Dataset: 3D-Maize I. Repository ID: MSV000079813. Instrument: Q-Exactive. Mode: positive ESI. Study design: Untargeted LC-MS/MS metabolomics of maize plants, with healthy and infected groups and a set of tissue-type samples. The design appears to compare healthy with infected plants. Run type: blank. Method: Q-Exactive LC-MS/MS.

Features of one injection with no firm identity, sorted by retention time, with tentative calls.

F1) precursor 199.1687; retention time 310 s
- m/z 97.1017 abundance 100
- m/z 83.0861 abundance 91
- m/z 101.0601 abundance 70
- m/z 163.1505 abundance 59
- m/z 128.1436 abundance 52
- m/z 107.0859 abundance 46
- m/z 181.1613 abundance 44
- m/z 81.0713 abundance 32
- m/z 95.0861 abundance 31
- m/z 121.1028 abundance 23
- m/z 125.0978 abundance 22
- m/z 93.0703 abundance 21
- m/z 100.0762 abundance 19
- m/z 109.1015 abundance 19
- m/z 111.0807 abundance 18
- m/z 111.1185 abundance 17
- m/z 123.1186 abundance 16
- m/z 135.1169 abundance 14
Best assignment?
Ion C12H23O2+, likely [M+H]+ of C12H22O2; structure open.
Peak assignments: 81.0713 = C6H9+; 83.0861 = C6H11+; 93.0703 = C7H9+; 95.0861 = C7H11+; 97.1017 = C7H13+; 101.0601 = C5H9O2+; 107.0859 = C8H11+; 109.1015 = C8H13+; 111.0807 = C7H11O+; 111.1185 = C8H15+; 121.1028 = C9H13+; 123.1186 = C9H15+; 125.0978 = C8H13O+; 135.1169 = C10H15+

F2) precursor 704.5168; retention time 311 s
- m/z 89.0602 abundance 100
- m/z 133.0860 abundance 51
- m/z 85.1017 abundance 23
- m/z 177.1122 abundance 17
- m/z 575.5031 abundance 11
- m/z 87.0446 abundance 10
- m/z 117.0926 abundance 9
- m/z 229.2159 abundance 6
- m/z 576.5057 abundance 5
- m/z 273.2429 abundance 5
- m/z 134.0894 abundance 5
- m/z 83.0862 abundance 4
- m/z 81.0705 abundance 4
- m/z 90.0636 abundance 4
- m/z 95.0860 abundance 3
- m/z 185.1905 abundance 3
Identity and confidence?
Tentatively CCCCCCCCCCOCCOCCOCCOCCOCCOCCOCCOCCOCCOCCOCCOCCO or a related isomer (C34H70O13, [M+NH4]+). Likely class: Organooxygen compounds.
Peak assignments: 81.0705 = C6H9+; 83.0862 = C6H11+; 85.1017 = C6H13+; 87.0446 = C4H7O2+; 89.0602 = C4H9O2+; 117.0926 = C6H13O2+; 133.0860 = C6H13O3+; 177.1122 = C8H17O4+; 229.2159 = C14H29O2+; 273.2429 = C16H33O3+
Candidates for C34H70O13 [M+NH4]+, with the chance of each: CCCCCCCCCCOCCOCCOCCOCCOCCOCCOCCOCCOCCOCCOCCOCCO (0.54); something else (0.46)

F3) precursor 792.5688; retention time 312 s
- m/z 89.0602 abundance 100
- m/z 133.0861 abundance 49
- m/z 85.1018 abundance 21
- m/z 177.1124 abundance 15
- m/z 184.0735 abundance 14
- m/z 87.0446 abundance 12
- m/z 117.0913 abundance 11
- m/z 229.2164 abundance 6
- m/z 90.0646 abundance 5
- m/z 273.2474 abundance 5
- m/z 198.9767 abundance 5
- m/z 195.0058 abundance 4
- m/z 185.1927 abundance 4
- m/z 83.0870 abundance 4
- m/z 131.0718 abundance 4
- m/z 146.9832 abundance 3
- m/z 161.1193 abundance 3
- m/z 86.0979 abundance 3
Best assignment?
Tentatively CCCCCCCCCCOCCOCCOCCOCCOCCOCCOCCOCCOCCOCCOCCOCCOCCOCCO or a related isomer (C38H78O15, [M+NH4]+). Likely class: Organooxygen compounds. This scan alone may not settle the call.
Peak assignments: 85.1018 = C6H13+; 87.0446 = C4H7O2+; 89.0602 = C4H9O2+; 117.0913 = C6H13O2+; 133.0861 = C6H13O3+; 177.1124 = C8H17O4+; 229.2164 = C14H29O2+
Candidates for C38H78O15 [M+NH4]+, with the chance of each: CCCCCCCCCCOCCOCCOCCOCCOCCOCCOCCOCCOCCOCCOCCOCCOCCOCCO (0.61); something else (0.39)

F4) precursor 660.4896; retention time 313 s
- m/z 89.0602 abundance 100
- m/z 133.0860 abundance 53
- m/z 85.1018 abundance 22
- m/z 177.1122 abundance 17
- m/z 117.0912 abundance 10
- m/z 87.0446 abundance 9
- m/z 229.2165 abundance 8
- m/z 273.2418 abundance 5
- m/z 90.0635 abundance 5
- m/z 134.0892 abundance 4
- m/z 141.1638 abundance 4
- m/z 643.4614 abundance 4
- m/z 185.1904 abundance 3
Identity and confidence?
Tentatively CCCCCCCCCCOCCOCCOCCOCCOCCOCCOCCOCCOCCOCCOCCO or a related isomer (C32H66O12, [M+NH4]+). Likely class: Organooxygen compounds.
Peak assignments: 85.1018 = C6H13+; 87.0446 = C4H7O2+; 89.0602 = C4H9O2+; 117.0912 = C6H13O2+; 133.0860 = C6H13O3+; 177.1122 = C8H17O4+; 229.2165 = C14H29O2+; 273.2418 = C16H33O3+
Candidates for C32H66O12 [M+NH4]+, with the chance of each: CCCCCCCCCCOCCOCCOCCOCCOCCOCCOCCOCCOCCOCCOCCO (0.59); something else (0.41)

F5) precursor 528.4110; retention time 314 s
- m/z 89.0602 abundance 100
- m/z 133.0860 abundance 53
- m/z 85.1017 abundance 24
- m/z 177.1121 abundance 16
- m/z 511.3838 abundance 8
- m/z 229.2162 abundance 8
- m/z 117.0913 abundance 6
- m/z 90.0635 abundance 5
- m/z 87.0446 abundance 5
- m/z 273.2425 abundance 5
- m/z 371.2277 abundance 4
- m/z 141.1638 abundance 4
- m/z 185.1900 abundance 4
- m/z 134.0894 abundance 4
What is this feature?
Tentatively CCCCCCCCCCOCCOCCOCCOCCOCCOCCOCCOCCO or a related isomer (C26H54O9, [M+NH4]+). Likely class: Organooxygen compounds.
Peak assignments: 85.1017 = C6H13+; 87.0446 = C4H7O2+; 89.0602 = C4H9O2+; 117.0913 = C6H13O2+; 133.0860 = C6H13O3+; 177.1121 = C8H17O4+; 229.2162 = C14H29O2+; 273.2425 = C16H33O3+; 371.2277 = C16H35O9+; 511.3838 = C26H55O9+
Candidates for C26H54O9 [M+NH4]+, with the chance of each: CCCCCCCCCCOCCOCCOCCOCCOCCOCCOCCOCCO (0.69); something else (0.31)

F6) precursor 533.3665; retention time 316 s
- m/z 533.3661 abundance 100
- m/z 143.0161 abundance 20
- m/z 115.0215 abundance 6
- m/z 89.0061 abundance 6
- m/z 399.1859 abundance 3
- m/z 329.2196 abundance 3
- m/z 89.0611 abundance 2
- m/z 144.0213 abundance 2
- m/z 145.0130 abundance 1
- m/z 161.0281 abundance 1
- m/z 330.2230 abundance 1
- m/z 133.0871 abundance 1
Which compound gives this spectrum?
Ion formula C26H54NaO9+; adduct and structure open. Another ion of the same compound would help confirm this.

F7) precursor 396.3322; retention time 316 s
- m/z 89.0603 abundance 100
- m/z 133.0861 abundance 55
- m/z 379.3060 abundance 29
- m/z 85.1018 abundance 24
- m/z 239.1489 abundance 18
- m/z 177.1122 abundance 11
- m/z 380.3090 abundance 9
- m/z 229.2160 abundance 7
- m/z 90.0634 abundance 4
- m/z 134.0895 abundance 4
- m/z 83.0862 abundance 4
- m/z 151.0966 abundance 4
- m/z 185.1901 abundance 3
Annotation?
Tentatively 2-[2-[2-[2-(2-decoxyethoxy)ethoxy]ethoxy]ethoxy]ethanol, CCCCCCCCCCOCCOCCOCCOCCOCCO or a related isomer (C20H42O6, [M+NH4]+). Likely class: Organooxygen compounds.
Peak assignments: 83.0862 = C6H11+; 85.1018 = C6H13+; 89.0603 = C4H9O2+; 133.0861 = C6H13O3+; 151.0966 = C6H15O4+; 177.1122 = C8H17O4+; 239.1489 = C10H23O6+; 379.3060 = C20H43O6+
Candidates for C20H42O6 [M+NH4]+, with the chance of each: 2-[2-[2-[2-(2-decoxyethoxy)ethoxy]ethoxy]ethoxy]ethanol, CCCCCCCCCCOCCOCCOCCOCCOCCO (0.51); CCCCC(C)CCCCOCCOCCOCCOCCOCCO (0.06); CCCCCCC(C)CCOCCOCCOCCOCCOCCO (0.05); CC(C)CCCCCCCOCCOCCOCCOCCOCCO (0.04); CCCCCC(C)CCCOCCOCCOCCOCCOCCO (0.04); something else (0.30)

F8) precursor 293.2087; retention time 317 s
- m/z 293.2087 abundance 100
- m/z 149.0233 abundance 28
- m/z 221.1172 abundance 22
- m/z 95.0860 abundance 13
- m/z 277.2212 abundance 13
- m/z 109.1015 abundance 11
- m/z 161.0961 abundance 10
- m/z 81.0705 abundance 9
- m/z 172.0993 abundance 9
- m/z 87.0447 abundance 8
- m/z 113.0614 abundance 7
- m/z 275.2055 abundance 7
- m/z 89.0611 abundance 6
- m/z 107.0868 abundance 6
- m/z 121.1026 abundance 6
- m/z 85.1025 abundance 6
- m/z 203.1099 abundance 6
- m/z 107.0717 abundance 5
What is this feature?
Small ions: 113.0614 C6H9O2+, 109.1015 C8H13+, 95.0860 C7H11+, 89.0611 C4H9O2+, 87.0447 C4H7O2+, 85.1025 C6H13+, 81.0705 C6H9+. Possible markers: 89.0611 (polyethylene glycol unit).

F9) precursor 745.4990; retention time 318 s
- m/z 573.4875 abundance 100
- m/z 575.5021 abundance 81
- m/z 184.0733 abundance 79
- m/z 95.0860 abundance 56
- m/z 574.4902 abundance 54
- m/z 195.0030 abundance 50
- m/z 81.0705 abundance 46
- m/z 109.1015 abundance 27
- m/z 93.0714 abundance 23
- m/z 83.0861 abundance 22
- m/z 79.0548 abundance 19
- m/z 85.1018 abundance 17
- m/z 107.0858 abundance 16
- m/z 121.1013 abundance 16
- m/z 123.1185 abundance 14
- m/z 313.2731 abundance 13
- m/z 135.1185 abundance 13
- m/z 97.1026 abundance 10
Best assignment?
Tentative formulas, best first: C38H75NaO10P+ 0.10. Small ions: 135.1185 C10H15+, 123.1185 C9H15+, 109.1015 C8H13+, 107.0858 C8H11+, 97.1026 C7H13+, 95.0860 C7H11+, 93.0714 C7H9+, 85.1018 C6H13+, 83.0861 C6H11+, 81.0705 C6H9+, 79.0548 C6H7+.

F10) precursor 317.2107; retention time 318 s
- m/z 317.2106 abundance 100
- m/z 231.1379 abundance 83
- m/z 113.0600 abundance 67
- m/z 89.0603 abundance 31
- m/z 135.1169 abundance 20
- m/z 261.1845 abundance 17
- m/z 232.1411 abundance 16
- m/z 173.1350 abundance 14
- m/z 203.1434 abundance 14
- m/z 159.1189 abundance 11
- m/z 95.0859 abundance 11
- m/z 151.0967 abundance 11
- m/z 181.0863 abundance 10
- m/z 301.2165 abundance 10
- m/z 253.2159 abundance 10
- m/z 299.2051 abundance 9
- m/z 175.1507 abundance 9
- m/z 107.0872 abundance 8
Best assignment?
Ion formula probably C18H30NaO3+. This scan alone may not settle the call.
Peak assignments: 95.0859 = C7H11+; 107.0872 = C8H11+; 113.0600 = C6H9O2+; 135.1169 = C10H15+; 181.0863 = C10H13O3+; 203.1434 = C14H19O+; 317.2106 = precursor

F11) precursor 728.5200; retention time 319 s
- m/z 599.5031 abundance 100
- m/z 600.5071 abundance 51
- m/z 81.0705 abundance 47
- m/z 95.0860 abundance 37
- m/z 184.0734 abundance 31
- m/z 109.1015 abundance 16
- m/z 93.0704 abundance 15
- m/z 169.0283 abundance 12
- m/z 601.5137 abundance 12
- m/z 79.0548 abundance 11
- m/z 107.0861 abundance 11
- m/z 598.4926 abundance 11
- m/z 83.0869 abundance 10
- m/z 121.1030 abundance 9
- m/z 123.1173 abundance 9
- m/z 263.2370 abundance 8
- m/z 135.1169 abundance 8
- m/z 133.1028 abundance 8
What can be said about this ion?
Ion formula probably C40H75NO8P+.
Peak assignments: 79.0548 = C6H7+; 81.0705 = C6H9+; 83.0869 = C6H11+; 93.0704 = C7H9+; 95.0860 = C7H11+; 107.0861 = C8H11+; 109.1015 = C8H13+; 121.1030 = C9H13+; 123.1173 = C9H15+; 133.1028 = C10H13+; 135.1169 = C10H15+; 184.0734 = C5H15NO4P+; 263.2370 = C18H31O+; 599.5031 = C39H67O4+

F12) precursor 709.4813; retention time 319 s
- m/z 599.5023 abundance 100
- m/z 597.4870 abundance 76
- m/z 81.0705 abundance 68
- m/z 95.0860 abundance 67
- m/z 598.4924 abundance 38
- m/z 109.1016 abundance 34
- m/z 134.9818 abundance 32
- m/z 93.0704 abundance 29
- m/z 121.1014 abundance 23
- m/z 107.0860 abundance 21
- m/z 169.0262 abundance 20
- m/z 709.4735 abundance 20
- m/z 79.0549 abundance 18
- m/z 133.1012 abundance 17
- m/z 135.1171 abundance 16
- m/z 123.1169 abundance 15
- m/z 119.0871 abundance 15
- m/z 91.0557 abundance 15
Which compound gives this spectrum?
Ion C38H71NaO8P+, likely [M+Na]+ of C38H71O8P; structure open. Likely class: Glycerophospholipids.
Peak assignments: 79.0549 = C6H7+; 81.0705 = C6H9+; 91.0557 = C7H7+; 93.0704 = C7H9+; 95.0860 = C7H11+; 107.0860 = C8H11+; 109.1016 = C8H13+; 119.0871 = C9H11+; 121.1014 = C9H13+; 123.1169 = C9H15+; 133.1012 = C10H13+; 134.9818 = CH5NaO4P+; 135.1171 = C10H15+; 599.5023 = C37H68NaO4+; 709.4735 = precursor
Candidates for C38H71O8P [M+Na]+, with the chance of each: CCCCCC=CCC=CCCCCCCCC(=O)OC(COC(=O)CCCCCCCCCCCCCCC)COP(=O)(O)OC (0.30); CCCC=CCC=CCCCCCCCC(=O)OC(COC(=O)CCCCCCCCCCCCCCCCC)COP(=O)(O)OC (0.07); something else (0.63)

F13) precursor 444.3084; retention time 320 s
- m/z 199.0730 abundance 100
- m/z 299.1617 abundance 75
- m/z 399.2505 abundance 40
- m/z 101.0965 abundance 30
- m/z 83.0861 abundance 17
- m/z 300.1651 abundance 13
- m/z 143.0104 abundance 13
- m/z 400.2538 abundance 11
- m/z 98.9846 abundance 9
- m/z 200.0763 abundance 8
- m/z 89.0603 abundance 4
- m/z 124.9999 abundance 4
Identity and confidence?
Ion C20H47NO7P+, likely [M+NH4]+ of C20H43O7P; structure open.
Peak assignments: 83.0861 = C6H11+; 98.9846 = H4O4P+; 101.0965 = C6H13O+; 143.0104 = C2H8O5P+; 199.0730 = C6H16O5P+; 299.1617 = C12H28O6P+; 399.2505 = C18H40O7P+
Candidates for C20H43O7P [M+NH4]+, with the chance of each: CCCCCCOCCOP(=O)(OCCOCCCC)OCCOCCCC (in silico) (0.10); something else (0.90)

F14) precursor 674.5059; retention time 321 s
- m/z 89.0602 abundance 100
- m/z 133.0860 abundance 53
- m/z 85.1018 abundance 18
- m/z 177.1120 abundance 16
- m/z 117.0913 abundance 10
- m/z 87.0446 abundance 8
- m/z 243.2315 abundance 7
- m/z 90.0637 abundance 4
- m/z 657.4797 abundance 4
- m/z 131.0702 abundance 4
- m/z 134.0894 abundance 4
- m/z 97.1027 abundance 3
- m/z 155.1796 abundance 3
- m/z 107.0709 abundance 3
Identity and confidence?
Tentatively CCCCCCCCCCCOCCOCCOCCOCCOCCOCCOCCOCCOCCOCCOCCO or a related isomer (C33H68O12, [M+NH4]+).
Peak assignments: 85.1018 = C6H13+; 87.0446 = C4H7O2+; 89.0602 = C4H9O2+; 117.0913 = C6H13O2+; 133.0860 = C6H13O3+; 177.1120 = C8H17O4+; 243.2315 = C15H31O2+
Candidates for C33H68O12 [M+NH4]+, with the chance of each: CCCCCCCCCCCOCCOCCOCCOCCOCCOCCOCCOCCOCCOCCOCCO (0.62); something else (0.38)

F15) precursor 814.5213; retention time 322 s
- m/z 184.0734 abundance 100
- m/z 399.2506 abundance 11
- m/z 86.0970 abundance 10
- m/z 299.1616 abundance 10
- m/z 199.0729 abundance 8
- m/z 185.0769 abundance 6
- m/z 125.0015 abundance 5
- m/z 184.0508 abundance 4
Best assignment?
Ion formula probably C36H82NO14P2+. Another ion of the same compound would help confirm this.
Peak assignments: 86.0970 = C5H12N+; 125.0015 = C2H6O4P+; 184.0734 = C5H15NO4P+; 199.0729 = C6H16O5P+; 299.1616 = C12H28O6P+; 399.2506 = C18H40O7P+
